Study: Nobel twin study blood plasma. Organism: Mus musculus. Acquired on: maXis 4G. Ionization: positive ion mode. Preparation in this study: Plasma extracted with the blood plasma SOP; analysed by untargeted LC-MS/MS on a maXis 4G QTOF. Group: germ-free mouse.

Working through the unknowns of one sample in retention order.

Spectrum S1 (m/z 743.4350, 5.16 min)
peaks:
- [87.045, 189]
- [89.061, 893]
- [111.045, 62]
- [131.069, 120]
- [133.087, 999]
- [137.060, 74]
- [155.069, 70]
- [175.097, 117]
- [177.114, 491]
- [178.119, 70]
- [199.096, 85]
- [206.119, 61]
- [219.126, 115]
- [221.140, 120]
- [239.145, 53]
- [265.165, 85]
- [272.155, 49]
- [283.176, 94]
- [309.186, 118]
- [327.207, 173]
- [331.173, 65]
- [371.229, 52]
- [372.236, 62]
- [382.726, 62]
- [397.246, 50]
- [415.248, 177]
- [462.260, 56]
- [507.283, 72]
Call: Small ions: 133.087 C6H13O3+, 111.045 C6H7O2+, 89.061 C4H9O2+.

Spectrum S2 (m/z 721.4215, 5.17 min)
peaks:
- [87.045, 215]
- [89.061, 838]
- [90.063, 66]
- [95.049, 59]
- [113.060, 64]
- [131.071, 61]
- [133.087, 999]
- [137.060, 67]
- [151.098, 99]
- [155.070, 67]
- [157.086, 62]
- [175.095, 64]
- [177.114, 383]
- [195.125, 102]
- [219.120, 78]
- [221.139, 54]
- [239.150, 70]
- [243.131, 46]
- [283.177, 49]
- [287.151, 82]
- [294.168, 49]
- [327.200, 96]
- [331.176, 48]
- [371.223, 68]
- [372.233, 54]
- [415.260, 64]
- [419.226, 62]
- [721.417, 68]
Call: Small ions: 133.087 C6H13O3+, 131.071 C6H11O3+, 113.060 C6H9O2+, 89.061 C4H9O2+, 87.045 C4H7O2+.

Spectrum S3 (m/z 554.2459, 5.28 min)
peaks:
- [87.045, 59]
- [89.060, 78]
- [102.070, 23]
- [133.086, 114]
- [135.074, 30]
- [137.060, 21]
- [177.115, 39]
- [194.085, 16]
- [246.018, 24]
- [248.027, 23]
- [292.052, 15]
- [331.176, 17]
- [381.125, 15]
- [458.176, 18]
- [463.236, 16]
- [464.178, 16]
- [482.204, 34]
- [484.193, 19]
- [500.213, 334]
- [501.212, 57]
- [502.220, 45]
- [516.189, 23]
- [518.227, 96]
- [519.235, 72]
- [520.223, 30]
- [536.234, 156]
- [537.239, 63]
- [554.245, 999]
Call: Losses from the precursor: 2 H2O to 518.227. Small ions: 89.060 C4H9O2+, 87.045 C4H7O2+.

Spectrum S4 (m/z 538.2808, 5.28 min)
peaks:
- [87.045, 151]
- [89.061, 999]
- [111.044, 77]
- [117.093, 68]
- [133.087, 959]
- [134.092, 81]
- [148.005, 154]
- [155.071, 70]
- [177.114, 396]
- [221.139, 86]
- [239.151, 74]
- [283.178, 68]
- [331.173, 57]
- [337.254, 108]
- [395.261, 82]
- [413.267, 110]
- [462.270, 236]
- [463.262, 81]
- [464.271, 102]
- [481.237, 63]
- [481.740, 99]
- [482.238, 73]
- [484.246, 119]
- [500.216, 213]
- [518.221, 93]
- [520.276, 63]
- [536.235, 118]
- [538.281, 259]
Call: Tentatively Taurocholic acid, CC(CCC(=O)NCCS(=O)(=O)O)C1CCC2C3C(O)CC4CC(O)CCC4(C)C3CC(O)C12C or a related isomer (C26H45NO7S, [M+Na]+). Class: Steroids and steroid derivatives.
Peaks:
- 87.045: C4H7O2+
- 111.044: C6H7O2+
- 155.071: C8H11O3+
- 239.151: C10H23O6+
- 283.178: C12H27O7+
- 395.261: C21H40NaO3S+ loss of C5H5NO4
- 413.267: C24H38NaO4+ loss of C2H7NO3S
- 462.270: C26H40NO4S+ loss of H5NaO3
- 464.271: C22H42NO7S+ loss of C4H3Na
- 538.281: C26H45NNaO7S+ (precursor)

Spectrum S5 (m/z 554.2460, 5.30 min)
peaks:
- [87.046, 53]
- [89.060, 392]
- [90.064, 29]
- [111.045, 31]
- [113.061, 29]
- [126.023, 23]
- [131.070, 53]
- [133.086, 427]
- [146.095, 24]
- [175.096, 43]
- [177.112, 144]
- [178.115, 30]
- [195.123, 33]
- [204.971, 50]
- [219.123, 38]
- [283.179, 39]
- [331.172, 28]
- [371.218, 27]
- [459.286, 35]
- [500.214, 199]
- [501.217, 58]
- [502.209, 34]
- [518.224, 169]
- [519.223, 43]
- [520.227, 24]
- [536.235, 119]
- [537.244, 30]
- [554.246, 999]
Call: Small ions: 113.061 C6H9O2+, 111.045 C6H7O2+, 89.060 C4H9O2+.

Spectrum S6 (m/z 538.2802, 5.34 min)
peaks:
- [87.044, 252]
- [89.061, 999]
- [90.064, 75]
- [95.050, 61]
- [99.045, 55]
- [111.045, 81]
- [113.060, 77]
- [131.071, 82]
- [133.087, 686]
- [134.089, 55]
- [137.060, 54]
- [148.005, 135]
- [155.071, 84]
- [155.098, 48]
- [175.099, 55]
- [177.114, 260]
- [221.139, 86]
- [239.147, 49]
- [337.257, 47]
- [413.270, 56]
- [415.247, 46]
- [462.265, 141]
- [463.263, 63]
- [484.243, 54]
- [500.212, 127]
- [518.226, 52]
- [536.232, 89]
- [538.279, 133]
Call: Tentatively Taurocholic acid, CC(CCC(=O)NCCS(=O)(=O)O)C1CCC2C3C(O)CC4CC(O)CCC4(C)C3CC(O)C12C or a related isomer (C26H45NO7S, [M+Na]+). Class: Steroids and steroid derivatives.
Peaks:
- 87.044: C4H7O2+
- 95.050: C6H7O+
- 99.045: C5H7O2+
- 111.045: C6H7O2+
- 113.060: C6H9O2+
- 131.071: C6H11O3+
- 137.060: C8H9O2+
- 148.005: C2H7NNaO3S+
- 155.071: C8H11O3+
- 239.147: C14H23OS+
- 337.257: C21H37OS+
- 415.247: C23H36NaO5+ loss of C3H9NO2S
- 538.279: C26H45NNaO7S+ (precursor)

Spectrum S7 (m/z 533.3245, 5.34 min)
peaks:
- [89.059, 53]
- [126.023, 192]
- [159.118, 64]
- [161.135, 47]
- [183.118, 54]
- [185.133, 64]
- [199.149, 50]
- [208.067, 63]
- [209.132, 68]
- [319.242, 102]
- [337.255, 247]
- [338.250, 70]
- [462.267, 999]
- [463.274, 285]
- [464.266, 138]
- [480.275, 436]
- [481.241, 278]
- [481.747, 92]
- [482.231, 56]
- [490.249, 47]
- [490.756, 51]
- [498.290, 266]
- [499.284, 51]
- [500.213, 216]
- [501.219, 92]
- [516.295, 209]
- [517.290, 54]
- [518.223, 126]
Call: Likely Taurocholic acid, CC(CCC(=O)NCCS(=O)(=O)O)C1CCC2C3C(O)CC4CC(O)CCC4(C)C3CC(O)C12C or a close isomer (C26H45NO7S, [M+NH4]+).
Peaks:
- 126.023: C2H8NO3S+
- 159.118: C12H15+
- 183.118: C14H15+
- 185.133: C14H17+
- 199.149: C15H19+
- 338.250: C23H32NO+ loss of C3H17NO6S
- 463.274: C23H43O7S+ loss of C3H6N2
- 498.290: C26H44NO6S+ loss of H2O + NH3
- 499.284: C25H43N2O6S+ loss of CH6O
Structure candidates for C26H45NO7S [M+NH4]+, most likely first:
- Taurocholic acid, CC(CCC(=O)NCCS(=O)(=O)O)C1CCC2C3C(O)CC4CC(O)CCC4(C)C3CC(O)C12C (0.42)
- CC(CCC(=O)NCCS(=O)(=O)O)C1CCC2C3(O)CCC4CC(O)CCC4(C)C3CC(O)C12C (0.09)
- CC(CCC(=O)NCCS(=O)(=O)O)C1CCC2C3C(O)CC4CC(O)CCC4(C)C3(O)CCC12C (0.05)
- CC1CC(O)CC2CC(O)C3C(CC(O)C4(C)C(C(C)CCC(=O)NCCS(=O)(=O)O)CCC34)C12 (0.05)
- CC(CCC(=O)NCCS(=O)(=O)O)C1C(O)CC2C3C(O)CC4CC(O)CCC4(C)C3CCC21C (0.04)
- none of these (0.35)

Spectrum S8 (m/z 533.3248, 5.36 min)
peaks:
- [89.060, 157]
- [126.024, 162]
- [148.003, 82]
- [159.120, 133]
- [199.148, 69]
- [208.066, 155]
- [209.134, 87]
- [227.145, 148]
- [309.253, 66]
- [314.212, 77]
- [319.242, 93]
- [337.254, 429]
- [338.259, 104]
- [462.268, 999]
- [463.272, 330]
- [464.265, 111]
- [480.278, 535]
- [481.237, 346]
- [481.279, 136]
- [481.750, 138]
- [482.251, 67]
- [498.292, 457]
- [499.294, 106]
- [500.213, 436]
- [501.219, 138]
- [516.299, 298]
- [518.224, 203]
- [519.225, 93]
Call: Best ion formula, uncertain: C26H49N2O7S+. A better scan would help confirm this.

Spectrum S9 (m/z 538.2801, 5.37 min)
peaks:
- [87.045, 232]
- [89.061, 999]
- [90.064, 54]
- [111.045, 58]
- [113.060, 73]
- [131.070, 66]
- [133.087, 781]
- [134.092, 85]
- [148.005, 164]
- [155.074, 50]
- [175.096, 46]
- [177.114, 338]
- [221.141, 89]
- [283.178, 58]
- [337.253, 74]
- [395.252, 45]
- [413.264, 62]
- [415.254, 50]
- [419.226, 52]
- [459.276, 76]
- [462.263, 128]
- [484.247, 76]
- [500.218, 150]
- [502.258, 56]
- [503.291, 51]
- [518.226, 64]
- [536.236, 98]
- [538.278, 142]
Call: Tentatively Taurocholic acid, CC(CCC(=O)NCCS(=O)(=O)O)C1CCC2C3C(O)CC4CC(O)CCC4(C)C3CC(O)C12C or a related isomer (C26H45NO7S, [M+Na]+). Class: Steroids and steroid derivatives.
Peaks:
- 87.045: C4H7O2+
- 111.045: C6H7O2+
- 113.060: C6H9O2+
- 283.178: C12H27O7+
- 415.254: C22H39O5S+ loss of C4H6NNaO2
- 538.278: C26H45NNaO7S+ (precursor)

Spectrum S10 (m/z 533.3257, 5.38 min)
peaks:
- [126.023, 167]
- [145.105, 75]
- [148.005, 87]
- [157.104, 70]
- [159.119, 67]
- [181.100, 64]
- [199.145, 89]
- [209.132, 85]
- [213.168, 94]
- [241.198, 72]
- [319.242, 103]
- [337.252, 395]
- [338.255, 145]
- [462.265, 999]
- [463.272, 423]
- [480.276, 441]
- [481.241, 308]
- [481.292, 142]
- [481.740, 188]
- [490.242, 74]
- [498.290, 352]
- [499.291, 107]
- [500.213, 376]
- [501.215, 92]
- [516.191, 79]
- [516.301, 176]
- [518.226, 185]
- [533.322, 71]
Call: Likely Taurocholic acid, CC(CCC(=O)NCCS(=O)(=O)O)C1CCC2C3C(O)CC4CC(O)CCC4(C)C3CC(O)C12C or a close isomer (C26H45NO7S, [M+NH4]+).
Peaks:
- 126.023: C2H8NO3S+
- 145.105: C8H17S+
- 159.119: C12H15+
- 199.145: C10H19N2O2+
- 209.132: C8H21N2O2S+
- 213.168: C13H25S+
- 319.242: C16H35N2O2S+
- 498.290: C26H44NO6S+ loss of H2O + NH3
- 516.301: C26H46NO7S+ loss of NH3
- 533.322: C26H49N2O7S+ (precursor)
Structure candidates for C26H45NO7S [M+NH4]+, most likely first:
- Taurocholic acid, CC(CCC(=O)NCCS(=O)(=O)O)C1CCC2C3C(O)CC4CC(O)CCC4(C)C3CC(O)C12C (0.42)
- CC(CCC(=O)NCCS(=O)(=O)O)C1CCC2C3(O)CCC4CC(O)CCC4(C)C3CC(O)C12C (0.09)
- CC(CCC(=O)NCCS(=O)(=O)O)C1CCC2C3C(O)CC4CC(O)CCC4(C)C3(O)CCC12C (0.05)
- CC1CC(O)CC2CC(O)C3C(CC(O)C4(C)C(C(C)CCC(=O)NCCS(=O)(=O)O)CCC34)C12 (0.05)
- CC(CCC(=O)NCCS(=O)(=O)O)C1C(O)CC2C3C(O)CC4CC(O)CCC4(C)C3CCC21C (0.04)
- none of these (0.35)

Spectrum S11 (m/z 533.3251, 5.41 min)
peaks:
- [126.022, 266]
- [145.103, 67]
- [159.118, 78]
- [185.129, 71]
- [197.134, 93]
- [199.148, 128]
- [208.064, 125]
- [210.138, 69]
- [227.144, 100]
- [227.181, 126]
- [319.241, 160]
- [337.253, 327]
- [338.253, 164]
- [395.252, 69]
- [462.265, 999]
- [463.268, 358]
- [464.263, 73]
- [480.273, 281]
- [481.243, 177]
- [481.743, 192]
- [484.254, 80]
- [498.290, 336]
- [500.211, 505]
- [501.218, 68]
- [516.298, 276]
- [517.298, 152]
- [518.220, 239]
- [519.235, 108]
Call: Likely Taurocholic acid, CC(CCC(=O)NCCS(=O)(=O)O)C1CCC2C3C(O)CC4CC(O)CCC4(C)C3CC(O)C12C or a close isomer (C26H45NO7S, [M+NH4]+). Class: Steroids and steroid derivatives.
Peaks:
- 126.022: C2H8NO3S+
- 159.118: C12H15+
- 185.129: C9H17N2O2+
- 197.134: C15H17+
- 199.148: C15H19+
- 227.144: C16H19O+
- 227.181: C17H23+
- 319.241: C19H31N2O2+
- 338.253: C20H36NOS+ loss of C6H13NO6
- 498.290: C26H44NO6S+ loss of H2O + NH3
- 517.298: C25H45N2O7S+ loss of CH4
Structure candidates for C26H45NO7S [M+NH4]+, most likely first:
- Taurocholic acid, CC(CCC(=O)NCCS(=O)(=O)O)C1CCC2C3C(O)CC4CC(O)CCC4(C)C3CC(O)C12C (0.42)
- CC(CCC(=O)NCCS(=O)(=O)O)C1CCC2C3(O)CCC4CC(O)CCC4(C)C3CC(O)C12C (0.09)
- CC(CCC(=O)NCCS(=O)(=O)O)C1CCC2C3C(O)CC4CC(O)CCC4(C)C3(O)CCC12C (0.05)
- CC1CC(O)CC2CC(O)C3C(CC(O)C4(C)C(C(C)CCC(=O)NCCS(=O)(=O)O)CCC34)C12 (0.05)
- CC(CCC(=O)NCCS(=O)(=O)O)C1C(O)CC2C3C(O)CC4CC(O)CCC4(C)C3CCC21C (0.04)
- none of these (0.35)

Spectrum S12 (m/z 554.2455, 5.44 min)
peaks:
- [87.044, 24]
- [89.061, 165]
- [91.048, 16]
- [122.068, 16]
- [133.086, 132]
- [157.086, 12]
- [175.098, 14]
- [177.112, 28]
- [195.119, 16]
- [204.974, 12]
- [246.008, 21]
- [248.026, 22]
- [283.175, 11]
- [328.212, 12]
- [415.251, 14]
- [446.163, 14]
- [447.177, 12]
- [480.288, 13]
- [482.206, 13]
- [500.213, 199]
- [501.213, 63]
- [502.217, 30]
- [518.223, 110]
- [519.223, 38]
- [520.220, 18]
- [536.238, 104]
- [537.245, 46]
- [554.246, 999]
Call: Losses from the precursor: H2O to 536.238. Small ions: 87.044 C4H7O2+.

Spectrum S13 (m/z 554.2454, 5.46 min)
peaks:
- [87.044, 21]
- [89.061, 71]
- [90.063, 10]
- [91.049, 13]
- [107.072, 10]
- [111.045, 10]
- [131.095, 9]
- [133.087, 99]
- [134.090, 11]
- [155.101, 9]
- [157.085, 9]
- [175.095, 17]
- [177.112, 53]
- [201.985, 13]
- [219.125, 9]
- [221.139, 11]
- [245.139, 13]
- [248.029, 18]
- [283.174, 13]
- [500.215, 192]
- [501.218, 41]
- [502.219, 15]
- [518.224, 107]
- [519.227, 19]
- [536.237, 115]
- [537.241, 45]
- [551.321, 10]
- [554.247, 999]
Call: Losses from the precursor: H2O to 536.237, 3 H2O to 500.215. Small ions: 133.087 C6H13O3+, 111.045 C6H7O2+, 89.061 C4H9O2+, 87.044 C4H7O2+.

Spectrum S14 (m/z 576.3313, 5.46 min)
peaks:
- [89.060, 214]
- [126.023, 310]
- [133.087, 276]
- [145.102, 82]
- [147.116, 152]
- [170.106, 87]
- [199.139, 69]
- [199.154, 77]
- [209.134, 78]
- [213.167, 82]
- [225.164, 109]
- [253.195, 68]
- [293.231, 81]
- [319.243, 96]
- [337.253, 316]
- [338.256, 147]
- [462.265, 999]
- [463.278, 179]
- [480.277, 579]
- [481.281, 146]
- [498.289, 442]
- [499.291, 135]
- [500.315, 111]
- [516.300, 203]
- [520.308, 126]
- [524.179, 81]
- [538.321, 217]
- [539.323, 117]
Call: Best ion formula, uncertain: C28H51NO9P+. A better scan would help confirm this.
Peaks:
- 89.060: C4H9O2+
- 133.087: C6H13O3+
- 145.102: C11H13+
- 209.134: C16H17+
- 225.164: C17H21+
- 253.195: C12H30O3P+
- 337.253: C17H38O4P+
- 462.265: C22H41NO7P+ loss of C6H10O2
- 500.315: C26H47NO6P+ loss of C2H4O3
- 520.308: C25H47NO8P+ loss of C3H4O

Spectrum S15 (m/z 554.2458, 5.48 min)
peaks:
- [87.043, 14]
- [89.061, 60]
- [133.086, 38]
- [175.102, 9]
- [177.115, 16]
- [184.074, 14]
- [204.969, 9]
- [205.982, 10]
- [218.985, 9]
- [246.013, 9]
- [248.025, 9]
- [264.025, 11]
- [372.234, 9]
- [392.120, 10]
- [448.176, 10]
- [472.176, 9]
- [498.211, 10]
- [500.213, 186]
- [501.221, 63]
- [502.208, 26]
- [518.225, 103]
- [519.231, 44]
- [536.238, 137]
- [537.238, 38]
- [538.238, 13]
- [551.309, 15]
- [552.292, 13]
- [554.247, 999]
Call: Losses from the precursor: H2O to 536.238. Small ions: 89.061 C4H9O2+.

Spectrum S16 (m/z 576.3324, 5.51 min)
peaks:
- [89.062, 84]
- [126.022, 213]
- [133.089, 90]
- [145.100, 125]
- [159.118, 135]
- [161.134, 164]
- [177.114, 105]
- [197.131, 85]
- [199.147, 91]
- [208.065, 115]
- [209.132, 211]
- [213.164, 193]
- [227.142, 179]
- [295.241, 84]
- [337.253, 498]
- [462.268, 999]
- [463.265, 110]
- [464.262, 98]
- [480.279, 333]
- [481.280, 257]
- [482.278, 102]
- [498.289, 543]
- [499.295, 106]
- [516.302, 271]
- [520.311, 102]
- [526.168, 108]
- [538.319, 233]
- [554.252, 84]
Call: Best ion formula, uncertain: C28H51NO9P+. A better scan would help confirm this.

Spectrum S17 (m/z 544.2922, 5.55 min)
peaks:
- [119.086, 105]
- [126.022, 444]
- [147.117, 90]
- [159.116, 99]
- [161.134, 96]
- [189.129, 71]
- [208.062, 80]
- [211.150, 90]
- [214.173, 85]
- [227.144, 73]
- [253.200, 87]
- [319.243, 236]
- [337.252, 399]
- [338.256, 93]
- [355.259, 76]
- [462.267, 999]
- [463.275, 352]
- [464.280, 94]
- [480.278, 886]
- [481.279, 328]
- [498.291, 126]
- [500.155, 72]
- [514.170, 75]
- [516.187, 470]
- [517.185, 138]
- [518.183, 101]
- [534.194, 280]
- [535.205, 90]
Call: Best ion formula, uncertain: C27H46NO8S+.
Peaks:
- 119.086: C9H11+
- 147.117: C11H15+
- 161.134: C12H17+
- 189.129: C13H17O+
- 208.062: C10H10NO4+
- 211.150: C16H19+
- 227.144: C16H19O+
- 253.200: C16H29S+
- 319.243: C24H31+
- 463.275: C23H43O7S+ loss of C4H3NO
- 498.291: C26H44NO6S+ loss of CH2O2
Structure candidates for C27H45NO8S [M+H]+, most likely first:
- CC(CCC(=O)NCCS(=O)(=O)O)C1CCC2C3C(O)CC4CC(OC=O)CCC4(C)C3CC(O)C12C (in silico) (0.07)
- CC(CCC(=O)NCCS(=O)(=O)O)C1CCC2C3C(OC=O)CC4CC(O)CCC4(C)C3CC(O)C12C (in silico) (0.04)
- none of these (0.89)

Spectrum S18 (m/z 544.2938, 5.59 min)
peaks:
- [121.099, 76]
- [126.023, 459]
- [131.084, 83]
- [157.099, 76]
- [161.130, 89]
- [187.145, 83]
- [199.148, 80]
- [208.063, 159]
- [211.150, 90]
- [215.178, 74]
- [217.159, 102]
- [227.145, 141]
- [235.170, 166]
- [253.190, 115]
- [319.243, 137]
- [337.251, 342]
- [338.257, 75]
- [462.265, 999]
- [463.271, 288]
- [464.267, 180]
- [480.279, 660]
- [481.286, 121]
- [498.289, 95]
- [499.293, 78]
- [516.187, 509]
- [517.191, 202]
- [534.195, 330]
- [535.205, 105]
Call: Best ion formula, uncertain: C27H46NO8S+.
Peaks:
- 126.023: C2H8NO3S+
- 199.148: C15H19+
- 211.150: C16H19+
- 217.159: C15H21O+
- 227.145: C16H19O+
- 235.170: C15H23O2+
- 319.243: C24H31+
- 480.279: C26H42NO5S+ loss of CH2O2 + H2O
- 498.289: C26H44NO6S+ loss of CH2O2
Structure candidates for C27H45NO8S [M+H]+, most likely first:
- CC(CCC(=O)NCCS(=O)(=O)O)C1CCC2C3C(O)CC4CC(OC=O)CCC4(C)C3CC(O)C12C (in silico) (0.07)
- CC(CCC(=O)NCCS(=O)(=O)O)C1CCC2C3C(OC=O)CC4CC(O)CCC4(C)C3CC(O)C12C (in silico) (0.04)
- none of these (0.89)

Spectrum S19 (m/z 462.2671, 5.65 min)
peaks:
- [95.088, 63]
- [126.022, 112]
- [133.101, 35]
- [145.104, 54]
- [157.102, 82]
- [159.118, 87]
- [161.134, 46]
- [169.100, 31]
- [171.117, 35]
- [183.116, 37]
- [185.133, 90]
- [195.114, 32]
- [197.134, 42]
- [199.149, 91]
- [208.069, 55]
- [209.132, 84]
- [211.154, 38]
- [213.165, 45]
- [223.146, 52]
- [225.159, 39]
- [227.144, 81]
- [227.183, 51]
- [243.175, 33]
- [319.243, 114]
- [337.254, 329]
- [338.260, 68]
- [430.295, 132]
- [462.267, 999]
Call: Best ion formula, uncertain: C26H40NO4S+.
Peaks:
- 126.022: C2H8NO3S+
- 157.102: C12H13+
- 159.118: C12H15+
- 171.117: C13H15+
- 185.133: C14H17+
- 197.134: C15H17+
- 199.149: C15H19+
- 211.154: C13H23S+
- 213.165: C16H21+
- 227.144: C16H19O+
- 227.183: C14H27S+
- 243.175: C17H23O+
- 319.243: C24H31+ loss of C2H9NO4S
- 337.254: C24H33O+ loss of C2H7NO3S
- 430.295: C26H40NO4+ loss of S
- 462.267: C26H40NO4S+ (precursor)
